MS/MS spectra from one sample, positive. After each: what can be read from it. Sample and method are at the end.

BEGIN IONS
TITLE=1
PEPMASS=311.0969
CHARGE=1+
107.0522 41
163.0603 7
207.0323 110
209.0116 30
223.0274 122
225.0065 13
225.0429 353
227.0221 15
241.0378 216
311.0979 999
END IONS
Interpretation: Reads as siloxane background ion. Elutes at 16.5 min.

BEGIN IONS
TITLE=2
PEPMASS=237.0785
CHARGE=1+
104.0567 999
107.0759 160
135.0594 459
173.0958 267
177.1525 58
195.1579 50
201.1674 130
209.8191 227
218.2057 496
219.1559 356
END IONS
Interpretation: Ion formula probably C12H14ClN2O+. This scan alone may not settle the call. Some main peaks are unassigned, so the spectrum may be mixed. Elutes at 16.6 min.

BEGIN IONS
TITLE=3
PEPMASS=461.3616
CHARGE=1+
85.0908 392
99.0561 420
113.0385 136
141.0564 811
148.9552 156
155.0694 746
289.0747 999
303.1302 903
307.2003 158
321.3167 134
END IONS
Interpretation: Ion formula probably C29H49O4+. This scan alone may not settle the call. Some main peaks are unassigned, so the spectrum may be mixed. Elutes at 16.7 min.

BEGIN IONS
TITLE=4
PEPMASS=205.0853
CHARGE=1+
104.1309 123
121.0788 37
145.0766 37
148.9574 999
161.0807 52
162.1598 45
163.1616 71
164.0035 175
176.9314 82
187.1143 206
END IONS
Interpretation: Ion formula probably C12H13O3+. This scan alone may not settle the call. Some main peaks are unassigned, so the spectrum may be mixed. Elutes at 16.8 min.

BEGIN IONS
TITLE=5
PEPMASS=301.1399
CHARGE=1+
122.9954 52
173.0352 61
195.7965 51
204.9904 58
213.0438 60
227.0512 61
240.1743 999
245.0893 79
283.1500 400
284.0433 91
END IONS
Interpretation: Ion formula C16H22NaO4+; adduct and structure open. This ion alone may not settle the call. Some main peaks are unassigned, so the spectrum may be mixed. Elutes at 16.8 min.

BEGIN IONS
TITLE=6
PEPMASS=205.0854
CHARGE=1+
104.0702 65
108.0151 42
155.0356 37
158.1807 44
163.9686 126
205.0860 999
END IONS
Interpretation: Ion formula probably C12H13O3+. Elutes at 16.9 min.

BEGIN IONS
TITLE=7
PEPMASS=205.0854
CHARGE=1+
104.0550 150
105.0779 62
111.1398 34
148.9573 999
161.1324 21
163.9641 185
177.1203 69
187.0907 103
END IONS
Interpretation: Ion formula probably C12H13O3+. This scan alone may not settle the call. Some main peaks are unassigned, so the spectrum may be mixed. Elutes at 16.9 min.

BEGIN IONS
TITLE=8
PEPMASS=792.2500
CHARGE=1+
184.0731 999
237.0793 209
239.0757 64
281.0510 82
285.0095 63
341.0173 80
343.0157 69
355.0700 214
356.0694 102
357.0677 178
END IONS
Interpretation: Reads as siloxane background ion. This scan alone may not settle the call. Elutes at 17.0 min.

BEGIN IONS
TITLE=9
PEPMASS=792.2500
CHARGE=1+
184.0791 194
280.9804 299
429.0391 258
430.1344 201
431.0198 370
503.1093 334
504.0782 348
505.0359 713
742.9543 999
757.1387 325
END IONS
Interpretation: Reads as siloxane background ion. This scan alone may not settle the call. Elutes at 17.0 min.

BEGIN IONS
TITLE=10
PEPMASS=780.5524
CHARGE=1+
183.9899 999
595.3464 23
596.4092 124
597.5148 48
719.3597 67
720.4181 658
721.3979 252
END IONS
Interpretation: Ion formula probably C44H79NO8P+. This scan alone may not settle the call. Some main peaks are unassigned, so the spectrum may be mixed. Elutes at 17.0 min.

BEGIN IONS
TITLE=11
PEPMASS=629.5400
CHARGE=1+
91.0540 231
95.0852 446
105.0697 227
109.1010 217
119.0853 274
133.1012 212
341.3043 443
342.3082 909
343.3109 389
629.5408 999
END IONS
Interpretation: Ion formula probably C41H71O4+. Likely class: Glycerolipids. What was isolated is the M+2 isotope of that ion. Elutes at 17.1 min.

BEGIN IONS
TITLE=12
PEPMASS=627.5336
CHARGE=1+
91.0540 180 C7H7+
93.0696 119 C7H9+
95.0853 305 C7H11+
105.0697 153 C8H9+
109.1010 193 C8H13+
119.0855 249 C9H11+
133.1013 179 C10H13+
203.1795 196 C15H23+
341.3048 999 C21H41O3+
627.5349 430 C41H71O4+ (precursor)
END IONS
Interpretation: Ion formula probably C41H71O4+. Elutes at 17.1 min.

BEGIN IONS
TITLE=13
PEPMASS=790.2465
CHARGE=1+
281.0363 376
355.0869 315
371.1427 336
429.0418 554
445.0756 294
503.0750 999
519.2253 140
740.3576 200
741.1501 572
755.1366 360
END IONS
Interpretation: Reads as siloxane background ion. This scan alone may not settle the call. Elutes at 17.2 min.

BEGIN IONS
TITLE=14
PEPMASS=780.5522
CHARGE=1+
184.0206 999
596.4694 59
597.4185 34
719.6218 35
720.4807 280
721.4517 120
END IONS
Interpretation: Ion formula probably C44H79NO8P+. This scan alone may not settle the call. Elutes at 17.2 min.

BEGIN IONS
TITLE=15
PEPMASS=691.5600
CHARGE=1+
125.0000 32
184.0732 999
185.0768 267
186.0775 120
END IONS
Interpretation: Reads as inorganic or metal-containing ion. This scan alone may not settle the call. Elutes at 17.2 min.

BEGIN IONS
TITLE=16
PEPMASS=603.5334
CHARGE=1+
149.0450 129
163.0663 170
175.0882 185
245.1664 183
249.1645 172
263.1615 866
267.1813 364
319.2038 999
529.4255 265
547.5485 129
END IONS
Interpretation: Ion formula C39H71O4+; adduct and structure open. This scan alone may not settle the call. Some main peaks are unassigned, so the spectrum may be mixed. Elutes at 17.2 min.

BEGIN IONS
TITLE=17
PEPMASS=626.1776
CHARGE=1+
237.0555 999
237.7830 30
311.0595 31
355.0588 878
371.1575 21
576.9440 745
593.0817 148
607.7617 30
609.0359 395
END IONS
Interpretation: Reads as siloxane background ion. This scan alone may not settle the call. Elutes at 17.4 min.

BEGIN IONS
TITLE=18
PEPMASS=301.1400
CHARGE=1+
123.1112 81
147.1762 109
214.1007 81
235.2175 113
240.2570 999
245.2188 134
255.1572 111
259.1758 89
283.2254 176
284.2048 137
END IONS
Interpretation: Ion formula C16H22NaO4+; adduct and structure open. This ion alone may not settle the call. Some main peaks are unassigned, so the spectrum may be mixed. Elutes at 17.4 min.

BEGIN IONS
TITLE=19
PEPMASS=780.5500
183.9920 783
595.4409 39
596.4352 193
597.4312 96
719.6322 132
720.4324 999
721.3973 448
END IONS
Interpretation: Ion formula probably C44H79NO8P+. Some main peaks are unassigned, so the spectrum may be mixed. Elutes at 17.6 min.

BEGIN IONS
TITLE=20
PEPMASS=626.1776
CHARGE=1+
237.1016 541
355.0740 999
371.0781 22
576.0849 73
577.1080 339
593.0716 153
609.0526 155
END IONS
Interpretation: Reads as siloxane background ion. This scan alone may not settle the call. Elutes at 17.7 min.

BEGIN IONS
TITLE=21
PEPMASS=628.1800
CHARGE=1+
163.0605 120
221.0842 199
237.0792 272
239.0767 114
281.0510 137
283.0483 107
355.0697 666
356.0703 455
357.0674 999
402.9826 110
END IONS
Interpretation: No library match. No confident formula. Low-mass fragments fit 163.0605 C6H11O5+. Elutes at 17.7 min.

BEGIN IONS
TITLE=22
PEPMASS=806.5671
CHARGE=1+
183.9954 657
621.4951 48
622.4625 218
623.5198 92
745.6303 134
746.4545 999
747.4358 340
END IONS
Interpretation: Ion formula probably C46H81NO8P+. Some main peaks are unassigned, so the spectrum may be mixed. Elutes at 17.8 min.

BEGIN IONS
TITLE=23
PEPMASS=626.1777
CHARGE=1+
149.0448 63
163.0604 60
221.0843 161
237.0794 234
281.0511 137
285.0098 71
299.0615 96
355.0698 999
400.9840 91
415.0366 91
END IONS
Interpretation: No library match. No confident formula. Low-mass fragments fit 163.0604 C6H11O5+, 149.0448 C5H9O5+. Elutes at 17.8 min.

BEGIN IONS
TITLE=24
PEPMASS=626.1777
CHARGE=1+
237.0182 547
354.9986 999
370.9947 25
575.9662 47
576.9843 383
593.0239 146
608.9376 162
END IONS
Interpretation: Reads as siloxane background ion. This scan alone may not settle the call. Elutes at 17.8 min.

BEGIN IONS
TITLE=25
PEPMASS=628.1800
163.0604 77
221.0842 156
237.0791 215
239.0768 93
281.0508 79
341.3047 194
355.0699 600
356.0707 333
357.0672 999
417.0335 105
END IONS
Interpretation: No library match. No confident formula. Low-mass fragments fit 163.0604 C6H11O5+. Elutes at 17.9 min.

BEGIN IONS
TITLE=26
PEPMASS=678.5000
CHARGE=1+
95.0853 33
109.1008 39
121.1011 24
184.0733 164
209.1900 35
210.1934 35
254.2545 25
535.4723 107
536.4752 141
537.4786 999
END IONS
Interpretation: Reads as inorganic or metal-containing ion. This scan alone may not settle the call. Elutes at 18.0 min.

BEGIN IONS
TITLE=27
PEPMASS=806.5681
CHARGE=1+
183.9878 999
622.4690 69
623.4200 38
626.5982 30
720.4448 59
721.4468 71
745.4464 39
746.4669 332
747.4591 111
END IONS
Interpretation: Ion formula probably C46H81NO8P+. Elutes at 18.0 min.

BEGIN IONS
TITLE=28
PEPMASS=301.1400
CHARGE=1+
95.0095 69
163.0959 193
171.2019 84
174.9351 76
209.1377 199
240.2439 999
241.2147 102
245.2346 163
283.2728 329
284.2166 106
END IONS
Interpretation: Ion formula C16H22NaO4+; adduct and structure open. This ion alone may not settle the call. Some main peaks are unassigned, so the spectrum may be mixed. Elutes at 18.1 min.

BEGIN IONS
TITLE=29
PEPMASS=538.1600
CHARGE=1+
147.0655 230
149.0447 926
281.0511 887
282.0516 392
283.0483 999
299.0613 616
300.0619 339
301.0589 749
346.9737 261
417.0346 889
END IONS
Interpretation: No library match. No confident formula. Low-mass fragments fit 149.0447 C5H9O5+, 147.0655 C6H11O4+. Elutes at 18.4 min.

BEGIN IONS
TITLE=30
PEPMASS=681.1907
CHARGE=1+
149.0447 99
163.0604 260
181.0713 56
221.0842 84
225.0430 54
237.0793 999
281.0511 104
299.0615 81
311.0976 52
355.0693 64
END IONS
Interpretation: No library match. No confident formula. Low-mass fragments fit 163.0604 C6H11O5+, 149.0447 C5H9O5+. Commonly read as 163.0604 (hexose oxonium), though other structures fit. Elutes at 18.5 min.

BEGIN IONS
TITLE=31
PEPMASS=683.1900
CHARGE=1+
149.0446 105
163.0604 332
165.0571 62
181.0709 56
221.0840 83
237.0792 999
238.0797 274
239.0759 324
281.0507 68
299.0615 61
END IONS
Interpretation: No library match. No confident formula. Low-mass fragments fit 163.0604 C6H11O5+, 149.0446 C5H9O5+. Commonly read as 163.0604 (hexose oxonium), though other structures fit. Elutes at 18.5 min.

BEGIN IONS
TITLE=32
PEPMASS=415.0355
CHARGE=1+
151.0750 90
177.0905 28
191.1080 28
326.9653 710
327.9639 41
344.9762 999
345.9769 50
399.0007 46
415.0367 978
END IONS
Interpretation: Reads as inorganic or metal-containing ion. Elutes at 18.5 min.

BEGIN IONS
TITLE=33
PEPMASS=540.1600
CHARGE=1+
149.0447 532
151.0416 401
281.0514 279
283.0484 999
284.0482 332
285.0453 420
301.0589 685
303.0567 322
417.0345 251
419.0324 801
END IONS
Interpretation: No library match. No confident formula. Low-mass fragments fit 149.0447 C5H9O5+. Elutes at 18.5 min.

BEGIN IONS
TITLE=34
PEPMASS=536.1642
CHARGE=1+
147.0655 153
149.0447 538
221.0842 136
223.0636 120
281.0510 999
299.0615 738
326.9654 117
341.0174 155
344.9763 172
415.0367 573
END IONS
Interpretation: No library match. No confident formula. Low-mass fragments fit 149.0447 C5H9O5+, 147.0655 C6H11O4+. Elutes at 18.6 min.

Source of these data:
Species: Homo sapiens
Instrument: LTQ Velos ETD
Clinical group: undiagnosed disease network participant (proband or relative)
Material: blood plasma
Method: LC-MS/MS lipidomics positive mode
Study: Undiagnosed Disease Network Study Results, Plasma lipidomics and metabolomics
